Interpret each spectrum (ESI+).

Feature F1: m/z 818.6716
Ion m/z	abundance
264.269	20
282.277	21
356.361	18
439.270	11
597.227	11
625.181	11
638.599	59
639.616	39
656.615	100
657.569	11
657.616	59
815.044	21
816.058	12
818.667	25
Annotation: The ion is C46H92NO10+. Retention time: 14.4 min.

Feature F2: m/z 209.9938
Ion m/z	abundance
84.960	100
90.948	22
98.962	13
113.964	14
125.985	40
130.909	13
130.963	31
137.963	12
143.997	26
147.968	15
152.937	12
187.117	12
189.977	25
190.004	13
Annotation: Likely inorganic or metal-containing ion. (p = 0.65). Retention time: 15.0 min.

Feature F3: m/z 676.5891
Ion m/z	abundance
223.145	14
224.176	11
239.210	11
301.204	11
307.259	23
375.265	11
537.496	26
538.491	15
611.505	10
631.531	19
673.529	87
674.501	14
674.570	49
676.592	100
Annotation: Mass differences fit C2H7N to 631.531. Retention time: 14.0 min.

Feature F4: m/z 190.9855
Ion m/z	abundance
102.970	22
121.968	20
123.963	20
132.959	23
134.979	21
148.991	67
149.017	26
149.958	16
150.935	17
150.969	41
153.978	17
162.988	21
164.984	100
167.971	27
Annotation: Likely inorganic or metal-containing ion. (p = 0.65). Retention time: 15.0 min.

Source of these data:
Species: Mus musculus
Acquired on: maXis
Method: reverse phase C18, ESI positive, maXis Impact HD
Material: feces
Time: 11 months
Strain: C57Bl/6
Genotype: wild type
Extract: ethanol-water (9:1)
Treatment: high-fat diet
Health: NASH, obesity, HCC
Antibiotics: none
Data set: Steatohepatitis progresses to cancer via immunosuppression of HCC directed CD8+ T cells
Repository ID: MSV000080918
